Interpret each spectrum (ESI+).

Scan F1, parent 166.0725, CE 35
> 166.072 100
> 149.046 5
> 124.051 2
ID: Ion C6H8N5O+, likely [M+H]+ of C6H7N5O; structure open. Estimated probability 0.98. Retention 65 s.
Peaks:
- 166.072: precursor
- 149.046: C6H5N4O+ (loss of NH3)
- 124.051: C5H6N3O+ (loss of CH2N2)
Structure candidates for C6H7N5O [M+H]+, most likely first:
- 7-MeG, Cn1cnc2nc(N)nc(O)c21 (36%)
- 9-Methylguanine, Cn1cnc2c(O)nc(N)nc21 (12%)
- not listed (52%)

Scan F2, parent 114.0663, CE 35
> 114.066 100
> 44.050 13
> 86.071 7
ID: [M+H]+ of C4H7N3O; a weak lead is Creatinine, CN1CC(=O)NC1=N or something close to it. Estimated probability 0.59. Retention 65 s.
Peaks:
- 114.066: precursor
- 86.071: C3H8N3+ (loss of CO)
- 44.050: C2H6N+ (loss of C2H2N2O)
Structure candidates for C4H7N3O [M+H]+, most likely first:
- Creatinine, CN1CC(=O)NC1=N (42%)
- not listed (58%)

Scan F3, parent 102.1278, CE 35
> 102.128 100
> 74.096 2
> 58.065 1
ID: Ion C6H16N+, likely [M+H]+ of C6H15N; structure open. Estimated probability 0.91. Retention 68 s.
Peaks:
- 102.128: precursor
- 74.096: C4H12N+ (loss of C2H4)
- 58.065: C3H8N+ (loss of C3H8)
Structure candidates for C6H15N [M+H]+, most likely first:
- Triethylamine, CCN(CC)CC (45%)
- not listed (55%)

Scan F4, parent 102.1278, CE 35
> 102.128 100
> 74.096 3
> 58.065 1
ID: Ion C6H16N+, likely [M+H]+ of C6H15N; structure open. Likely class: Organonitrogen compounds. Estimated probability 0.91. Retention 64 s.
Peaks:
- 102.128: precursor
- 74.096: C4H12N+ (loss of C2H4)
- 58.065: C3H8N+ (loss of C3H8)
Structure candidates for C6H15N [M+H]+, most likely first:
- Triethylamine, CCN(CC)CC (45%)
- not listed (55%)

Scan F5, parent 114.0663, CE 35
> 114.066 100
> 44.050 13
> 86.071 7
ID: [M+H]+ of C4H7N3O, probably Creatinine, CN1CC(=O)NC1=N. Estimated probability 0.85. Retention 66 s.
Peaks:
- 114.066: precursor
- 86.071: C3H8N3+ (loss of CO)
- 44.050: C2H6N+ (loss of C2H2N2O)
Structure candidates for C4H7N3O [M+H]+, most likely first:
- Creatinine, CN1CC(=O)NC1=N (85%)
- not listed (15%)

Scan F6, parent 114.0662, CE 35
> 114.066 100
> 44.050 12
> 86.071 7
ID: [M+H]+ of C4H7N3O, probably Creatinine, CN1CC(=O)NC1=N. Estimated probability 0.85. Retention 67 s.
Peaks:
- 114.066: precursor
- 86.071: C3H8N3+ (loss of CO)
- 44.050: C2H6N+ (loss of C2H2N2O)
Structure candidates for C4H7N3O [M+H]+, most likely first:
- Creatinine, CN1CC(=O)NC1=N (85%)
- not listed (15%)

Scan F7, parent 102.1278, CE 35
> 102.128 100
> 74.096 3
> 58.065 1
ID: Ion C6H16N+, likely [M+H]+ of C6H15N; structure open. Estimated probability 0.91. Retention 66 s.
Peaks:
- 102.128: precursor
- 74.096: C4H12N+ (loss of C2H4)
- 58.065: C3H8N+ (loss of C3H8)
Structure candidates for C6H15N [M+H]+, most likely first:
- Triethylamine, CCN(CC)CC (45%)
- not listed (55%)

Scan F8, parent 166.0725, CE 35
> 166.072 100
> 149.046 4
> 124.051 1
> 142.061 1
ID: Ion C6H8N5O+, likely [M+H]+ of C6H7N5O; structure open. Estimated probability 0.83. Retention 65 s.
Peaks:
- 166.072: precursor
- 149.046: C6H5N4O+ (loss of NH3)
- 124.051: C5H6N3O+ (loss of CH2N2)
Structure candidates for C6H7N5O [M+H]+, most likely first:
- 7-MeG, Cn1cnc2nc(N)nc(O)c21 (36%)
- 9-Methylguanine, Cn1cnc2c(O)nc(N)nc21 (7%)
- 1-Methylguanine, Cn1c(N)nc2nc[nH]c2c1=O (4%)
- 2-Pyrazinoylguanidine, NC(N)=NC(=O)c1cnccn1 (3%)
- not listed (50%)

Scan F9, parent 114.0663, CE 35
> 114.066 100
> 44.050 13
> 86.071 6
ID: [M+H]+ of C4H7N3O, probably Creatinine, CN1CC(=O)NC1=N. Estimated probability 0.85. Retention 68 s.
Peaks:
- 114.066: precursor
- 86.071: C3H8N3+ (loss of CO)
- 44.050: C2H6N+ (loss of C2H2N2O)
Structure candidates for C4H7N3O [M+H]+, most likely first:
- Creatinine, CN1CC(=O)NC1=N (85%)
- not listed (15%)

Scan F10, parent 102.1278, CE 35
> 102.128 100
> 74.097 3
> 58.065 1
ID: Ion C6H16N+, likely [M+H]+ of C6H15N; structure open. Likely class: Organonitrogen compounds. Estimated probability 0.91. Retention 67 s.
Peaks:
- 102.128: precursor
- 74.097: C4H12N+ (loss of C2H4)
- 58.065: C3H8N+ (loss of C3H8)
Structure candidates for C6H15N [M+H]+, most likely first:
- Triethylamine, CCN(CC)CC (45%)
- not listed (55%)

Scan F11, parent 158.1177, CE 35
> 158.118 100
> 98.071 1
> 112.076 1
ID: Best ion formula, uncertain: C8H16NO2+. Retention 65 s.

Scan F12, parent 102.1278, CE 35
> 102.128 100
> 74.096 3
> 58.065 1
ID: Ion C6H16N+, likely [M+H]+ of C6H15N; structure open. Likely class: Organonitrogen compounds. Estimated probability 0.91. Retention 65 s.
Peaks:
- 102.128: precursor
- 74.096: C4H12N+ (loss of C2H4)
- 58.065: C3H8N+ (loss of C3H8)
Structure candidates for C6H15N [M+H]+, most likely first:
- Triethylamine, CCN(CC)CC (45%)
- not listed (55%)

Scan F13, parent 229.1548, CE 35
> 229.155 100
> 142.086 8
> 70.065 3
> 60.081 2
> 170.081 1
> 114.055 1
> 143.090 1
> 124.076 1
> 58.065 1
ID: [M]+ of C11H21N2O3, probably Tmap, CC(C(=O)N1CCCC1C(=O)[O-])[N+](C)(C)C. Likely class: Carboxylic acids and derivatives. Estimated probability 0.71. Retention 67 s.
Peaks:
- 229.155: precursor
- 170.081: C8H12NO3+ (loss of C3H9N)
- 142.086: C7H12NO2+ (loss of C4H9NO)
- 124.076: C7H10NO+
- 114.055: C5H8NO2+
- 70.065: C4H8N+ pyrrolinium (proline/pyrrolidine immonium)
- 60.081: C3H10N+ protonated trimethylamine
- 58.065: C3H8N+
Structure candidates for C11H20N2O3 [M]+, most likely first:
- Tmap, CC(C(=O)N1CCCC1C(=O)[O-])[N+](C)(C)C (71%)
- not listed (29%)

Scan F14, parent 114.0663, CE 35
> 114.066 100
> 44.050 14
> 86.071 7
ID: [M+H]+ of C4H7N3O; a weak lead is Creatinine, CN1CC(=O)NC1=N or something close to it. Estimated probability 0.59. Retention 64 s.
Peaks:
- 114.066: precursor
- 86.071: C3H8N3+ (loss of CO)
- 44.050: C2H6N+ (loss of C2H2N2O)
Structure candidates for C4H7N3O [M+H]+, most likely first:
- Creatinine, CN1CC(=O)NC1=N (42%)
- not listed (58%)

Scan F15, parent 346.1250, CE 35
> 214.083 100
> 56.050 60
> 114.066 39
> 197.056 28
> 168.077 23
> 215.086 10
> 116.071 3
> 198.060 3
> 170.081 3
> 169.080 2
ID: [M+H]+ of C13H19N3O8; best candidate, uncertain: 3-(3-amino-3-carboxypropyl)uridine, NC(CCn1c(=O)ccn(C2OC(CO)C(O)C2O)c1=O)C(=O)O. Estimated probability 0.64. Retention 69 s.
Peaks:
- 214.083: C8H12N3O4+
- 197.056: C8H9N2O4+
- 168.077: C7H10N3O2+
- 114.066: C4H8N3O+
- 56.050: C3H6N+
Structure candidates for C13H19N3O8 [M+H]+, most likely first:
- 3-(3-amino-3-carboxypropyl)uridine, NC(CCn1c(=O)ccn(C2OC(CO)C(O)C2O)c1=O)C(=O)O (64%)
- not listed (36%)

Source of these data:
MS platform: Thermo Orbitrap Exploris 480
Run type: pooled QC
Sample metadata: chromatography: Reversed phase; ACQUITY UPLC HSS C18 (100 x 2.1mm,1.8um); material: Urine; sample source: Solvent Mixture
Project: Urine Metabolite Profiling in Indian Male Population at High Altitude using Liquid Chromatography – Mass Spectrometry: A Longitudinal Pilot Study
